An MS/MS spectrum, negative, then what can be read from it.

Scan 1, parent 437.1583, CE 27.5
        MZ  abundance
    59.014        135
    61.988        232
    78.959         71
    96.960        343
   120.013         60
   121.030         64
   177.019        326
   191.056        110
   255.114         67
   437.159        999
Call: Small ions: 59.014 C2H3O2-. Formula: undetermined. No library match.

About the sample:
Species named by the depositors: Coriandrum sativum
MS platform: Q Exactive
Study: Reference metabolome of Coriandrum sativum, several tissues, redundant spectra removed
